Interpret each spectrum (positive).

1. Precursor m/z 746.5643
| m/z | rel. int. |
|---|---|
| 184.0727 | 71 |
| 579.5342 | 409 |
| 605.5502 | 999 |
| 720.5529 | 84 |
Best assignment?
Tentative composition C41H81NO8P+. Likely class: Glycerophospholipids. This scan alone may not settle the call. It comes off at 448 s.
Peak assignments: 720.5529 C39H79NO8P+; 605.5502 C39H73O4+; 579.5342 C37H71O4+; 184.0727 C5H15NO4P+

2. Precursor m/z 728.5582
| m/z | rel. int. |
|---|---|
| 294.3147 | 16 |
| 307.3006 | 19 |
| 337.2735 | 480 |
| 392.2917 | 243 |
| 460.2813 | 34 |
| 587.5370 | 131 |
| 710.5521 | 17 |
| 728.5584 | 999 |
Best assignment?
Tentatively the lipid PE O-36:3 (C41H78NO7P, [M+H]+). It comes off at 445 s.
Peak assignments: 728.5584 C41H79NO7P+ precursor; 587.5370 C39H71O3+; 460.2813 C23H43NO6P+; 392.2917 C20H43NO4P+; 337.2735 C21H37O3+

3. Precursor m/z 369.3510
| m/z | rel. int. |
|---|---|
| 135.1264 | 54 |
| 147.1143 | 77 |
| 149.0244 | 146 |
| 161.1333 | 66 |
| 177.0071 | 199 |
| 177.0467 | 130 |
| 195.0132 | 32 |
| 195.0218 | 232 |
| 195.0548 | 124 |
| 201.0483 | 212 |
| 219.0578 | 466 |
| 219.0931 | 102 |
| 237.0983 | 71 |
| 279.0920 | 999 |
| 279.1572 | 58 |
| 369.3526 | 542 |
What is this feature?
Tentative composition C27H45+. This scan alone may not settle the call. Much of the strong signal is not assigned to this ion. It comes off at 476 s.

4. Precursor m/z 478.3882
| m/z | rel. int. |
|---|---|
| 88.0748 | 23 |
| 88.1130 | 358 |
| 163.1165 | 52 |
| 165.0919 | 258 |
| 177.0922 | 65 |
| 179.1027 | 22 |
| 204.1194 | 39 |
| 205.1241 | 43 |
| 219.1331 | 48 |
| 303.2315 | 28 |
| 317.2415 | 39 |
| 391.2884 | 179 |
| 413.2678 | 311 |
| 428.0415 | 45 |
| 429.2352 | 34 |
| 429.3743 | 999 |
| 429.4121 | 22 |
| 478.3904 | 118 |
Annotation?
Tentative composition C29H52NO4+. This scan alone may not settle the call. It comes off at 466 s.

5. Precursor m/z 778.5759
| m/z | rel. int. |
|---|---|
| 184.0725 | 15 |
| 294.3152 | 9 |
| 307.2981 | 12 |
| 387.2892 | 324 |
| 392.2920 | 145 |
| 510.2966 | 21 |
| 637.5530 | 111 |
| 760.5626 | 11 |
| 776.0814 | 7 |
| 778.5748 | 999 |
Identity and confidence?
Tentatively the lipid PE O-40:6 (C45H80NO7P, [M+H]+). It comes off at 455 s.
Peak assignments: 778.5748 C45H81NO7P+ precursor; 510.2966 C27H45NO6P+; 387.2892 C25H39O3+; 184.0725 C5H15NO4P+

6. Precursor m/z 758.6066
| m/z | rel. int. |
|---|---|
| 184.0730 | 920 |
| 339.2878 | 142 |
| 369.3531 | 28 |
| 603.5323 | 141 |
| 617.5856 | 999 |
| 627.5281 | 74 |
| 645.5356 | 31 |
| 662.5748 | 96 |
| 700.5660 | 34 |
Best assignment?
Tentative composition C43H85NO7P+. It comes off at 486 s.
Peak assignments: 617.5856 C41H77O3+; 603.5323 C39H71O4+; 339.2878 C21H39O3+; 184.0730 C5H15NO4P+

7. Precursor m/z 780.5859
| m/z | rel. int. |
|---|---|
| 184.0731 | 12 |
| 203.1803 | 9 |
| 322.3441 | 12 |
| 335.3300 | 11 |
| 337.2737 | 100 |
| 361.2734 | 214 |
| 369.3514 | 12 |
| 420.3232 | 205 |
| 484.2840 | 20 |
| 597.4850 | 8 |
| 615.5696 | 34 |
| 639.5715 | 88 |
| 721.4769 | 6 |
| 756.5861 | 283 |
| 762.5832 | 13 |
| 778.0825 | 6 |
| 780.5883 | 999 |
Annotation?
Composition C45H83NO7P+; not identified further. It comes off at 477 s.
Peak assignments: 780.5883 C45H83NO7P+ precursor; 762.5832 C45H81NO6P+; 639.5715 C43H75O3+; 615.5696 C41H75O3+; 484.2840 C25H43NO6P+; 369.3514 C27H45+; 361.2734 C23H37O3+; 337.2737 C21H37O3+; 184.0731 C5H15NO4P+

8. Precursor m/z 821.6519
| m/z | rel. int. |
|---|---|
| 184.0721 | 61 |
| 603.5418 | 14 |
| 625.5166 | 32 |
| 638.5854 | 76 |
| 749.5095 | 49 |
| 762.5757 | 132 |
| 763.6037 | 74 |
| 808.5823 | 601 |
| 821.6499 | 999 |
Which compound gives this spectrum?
Tentative composition C46H91N2NaO6P+. This scan alone may not settle the call. It comes off at 465 s.

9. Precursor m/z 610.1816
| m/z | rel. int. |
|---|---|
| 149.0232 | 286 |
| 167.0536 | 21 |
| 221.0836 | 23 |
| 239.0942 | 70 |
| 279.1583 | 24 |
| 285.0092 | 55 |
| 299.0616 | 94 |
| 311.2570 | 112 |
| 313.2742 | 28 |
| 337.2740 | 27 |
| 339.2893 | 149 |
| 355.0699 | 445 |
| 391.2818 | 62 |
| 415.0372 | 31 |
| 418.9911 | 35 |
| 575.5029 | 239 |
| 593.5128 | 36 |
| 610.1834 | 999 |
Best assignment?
Likely siloxane background ion. It comes off at 455 s.

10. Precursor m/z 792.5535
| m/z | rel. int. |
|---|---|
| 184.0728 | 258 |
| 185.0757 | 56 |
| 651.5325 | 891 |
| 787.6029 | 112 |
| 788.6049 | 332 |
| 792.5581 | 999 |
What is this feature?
Composition C45H79NO8P+; not identified further. It comes off at 413 s.

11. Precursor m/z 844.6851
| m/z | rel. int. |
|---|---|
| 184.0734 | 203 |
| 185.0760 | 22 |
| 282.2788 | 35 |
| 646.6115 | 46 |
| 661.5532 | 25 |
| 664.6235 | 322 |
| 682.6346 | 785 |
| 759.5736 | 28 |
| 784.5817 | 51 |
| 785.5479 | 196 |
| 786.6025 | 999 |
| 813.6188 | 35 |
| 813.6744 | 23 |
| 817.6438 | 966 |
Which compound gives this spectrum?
Composition C48H94NO10+; not identified further. It comes off at 457 s.

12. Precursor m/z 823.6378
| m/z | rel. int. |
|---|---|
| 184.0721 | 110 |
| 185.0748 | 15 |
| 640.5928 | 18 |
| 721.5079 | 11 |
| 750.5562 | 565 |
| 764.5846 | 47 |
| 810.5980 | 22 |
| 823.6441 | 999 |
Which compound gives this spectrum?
Tentatively the lipid PC O-40:5 (C48H88NO7P, [M+H]+). The selected precursor is its M+1 isotope peak. It comes off at 462 s.

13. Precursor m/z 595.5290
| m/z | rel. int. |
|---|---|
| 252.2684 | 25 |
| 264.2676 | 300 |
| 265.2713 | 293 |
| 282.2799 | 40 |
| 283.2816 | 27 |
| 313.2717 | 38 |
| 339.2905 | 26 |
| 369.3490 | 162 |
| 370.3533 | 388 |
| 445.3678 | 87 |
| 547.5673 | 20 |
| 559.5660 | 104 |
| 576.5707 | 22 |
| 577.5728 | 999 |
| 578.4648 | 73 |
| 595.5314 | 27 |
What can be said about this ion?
Tentative composition C37H71O5+. Much of the strong signal is not assigned to this ion. It comes off at 481 s.

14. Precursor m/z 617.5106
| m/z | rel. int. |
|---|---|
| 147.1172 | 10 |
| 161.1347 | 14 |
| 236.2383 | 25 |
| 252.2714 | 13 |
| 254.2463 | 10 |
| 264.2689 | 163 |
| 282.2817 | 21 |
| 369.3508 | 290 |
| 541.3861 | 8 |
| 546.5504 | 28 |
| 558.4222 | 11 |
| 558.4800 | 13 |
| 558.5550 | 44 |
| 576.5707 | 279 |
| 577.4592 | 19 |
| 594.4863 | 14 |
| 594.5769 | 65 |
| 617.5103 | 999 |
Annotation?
Tentative composition C37H70NaO5+. It comes off at 485 s.

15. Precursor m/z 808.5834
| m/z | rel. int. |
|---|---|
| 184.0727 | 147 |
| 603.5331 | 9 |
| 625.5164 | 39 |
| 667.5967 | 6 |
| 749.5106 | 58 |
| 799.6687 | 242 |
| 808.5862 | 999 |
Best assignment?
Tentative composition C44H84NNaO8P+. Likely class: Glycerophospholipids. It comes off at 464 s.
Peak assignments: 808.5862 C44H84NNaO8P+ precursor; 749.5106 C41H75NaO8P+

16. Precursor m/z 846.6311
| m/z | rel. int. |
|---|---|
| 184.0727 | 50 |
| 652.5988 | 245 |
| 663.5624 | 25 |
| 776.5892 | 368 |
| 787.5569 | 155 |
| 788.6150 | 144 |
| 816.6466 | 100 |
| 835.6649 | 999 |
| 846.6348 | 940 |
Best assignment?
Tentative composition C48H90NNaO7P+. It comes off at 478 s.

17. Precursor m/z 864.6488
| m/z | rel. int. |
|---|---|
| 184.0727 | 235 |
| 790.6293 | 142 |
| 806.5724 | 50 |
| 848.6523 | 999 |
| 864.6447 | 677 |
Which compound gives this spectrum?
Composition C50H91NO8P+; not identified further. It comes off at 470 s.

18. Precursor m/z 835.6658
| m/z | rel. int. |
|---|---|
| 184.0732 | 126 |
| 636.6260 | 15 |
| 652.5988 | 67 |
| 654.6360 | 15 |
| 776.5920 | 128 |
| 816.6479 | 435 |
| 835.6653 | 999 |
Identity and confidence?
Likely the lipid SM 42:2;O2 (C47H93N2O6P, [M+Na]+). It comes off at 478 s.
Peak assignments: 835.6653 C47H93N2NaO6P+ precursor; 776.5920 C44H84NNaO6P+

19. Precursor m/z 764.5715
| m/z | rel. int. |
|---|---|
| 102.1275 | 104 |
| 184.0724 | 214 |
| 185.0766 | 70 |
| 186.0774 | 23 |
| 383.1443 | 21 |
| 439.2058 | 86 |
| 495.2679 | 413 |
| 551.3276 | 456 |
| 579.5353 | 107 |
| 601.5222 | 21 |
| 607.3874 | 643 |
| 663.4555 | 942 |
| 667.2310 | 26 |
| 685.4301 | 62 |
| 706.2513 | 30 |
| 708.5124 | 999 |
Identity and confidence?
Neutral losses: C4H8 to 708.5124. Low-mass fragments fit 102.1275 C6H16N+. It comes off at 464 s.

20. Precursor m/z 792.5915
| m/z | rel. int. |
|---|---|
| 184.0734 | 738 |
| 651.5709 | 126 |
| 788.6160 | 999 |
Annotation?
Composition C46H83NO7P+; not identified further. It comes off at 456 s.

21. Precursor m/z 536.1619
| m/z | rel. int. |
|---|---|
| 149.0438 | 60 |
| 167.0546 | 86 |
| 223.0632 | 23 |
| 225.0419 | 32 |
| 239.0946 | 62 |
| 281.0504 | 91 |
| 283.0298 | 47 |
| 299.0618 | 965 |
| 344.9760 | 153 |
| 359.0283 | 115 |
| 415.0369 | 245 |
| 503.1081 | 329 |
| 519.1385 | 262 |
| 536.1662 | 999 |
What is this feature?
Likely siloxane background ion. It comes off at 418 s.

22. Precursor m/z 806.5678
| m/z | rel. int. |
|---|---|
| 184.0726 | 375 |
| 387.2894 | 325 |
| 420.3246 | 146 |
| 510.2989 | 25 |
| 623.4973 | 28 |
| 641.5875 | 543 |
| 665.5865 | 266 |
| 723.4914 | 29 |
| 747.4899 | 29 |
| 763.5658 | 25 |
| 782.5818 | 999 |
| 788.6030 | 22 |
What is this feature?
Tentative composition C46H81NO8P+. Likely class: Glycerophospholipids. It comes off at 482 s.
Peak assignments: 665.5865 C45H77O3+; 641.5875 C43H77O3+; 387.2894 C25H39O3+; 184.0726 C5H15NO4P+

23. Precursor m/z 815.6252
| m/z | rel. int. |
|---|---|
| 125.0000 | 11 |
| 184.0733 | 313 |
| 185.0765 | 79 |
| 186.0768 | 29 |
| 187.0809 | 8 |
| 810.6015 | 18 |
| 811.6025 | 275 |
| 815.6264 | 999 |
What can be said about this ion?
Tentative composition C45H88N2O8P+. It comes off at 421 s.

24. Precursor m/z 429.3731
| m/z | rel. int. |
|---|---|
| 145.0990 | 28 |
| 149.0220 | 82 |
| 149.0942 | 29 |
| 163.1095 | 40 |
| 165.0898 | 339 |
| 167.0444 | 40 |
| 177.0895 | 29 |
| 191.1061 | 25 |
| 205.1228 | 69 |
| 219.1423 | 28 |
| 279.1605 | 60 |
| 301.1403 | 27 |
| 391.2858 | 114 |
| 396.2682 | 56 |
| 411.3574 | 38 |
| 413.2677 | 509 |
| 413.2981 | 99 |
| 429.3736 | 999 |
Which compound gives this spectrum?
Composition C29H49O2+; not identified further. This scan alone may not settle the call. It comes off at 466 s.

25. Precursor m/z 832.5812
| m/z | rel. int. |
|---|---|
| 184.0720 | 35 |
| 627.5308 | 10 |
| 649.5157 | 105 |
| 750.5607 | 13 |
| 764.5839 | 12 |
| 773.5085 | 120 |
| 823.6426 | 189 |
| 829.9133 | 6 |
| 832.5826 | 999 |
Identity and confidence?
Tentative composition C48H83NO8P+. It comes off at 462 s.
Peak assignments: 832.5826 C48H83NO8P+ precursor; 773.5085 C45H74O8P+; 750.5607 C47H77NO4P+; 184.0720 C5H15NO4P+

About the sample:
Source: Mus musculus
Material: plasma
Treatment: maternal control diet, no BPA
Time: 10 months
Data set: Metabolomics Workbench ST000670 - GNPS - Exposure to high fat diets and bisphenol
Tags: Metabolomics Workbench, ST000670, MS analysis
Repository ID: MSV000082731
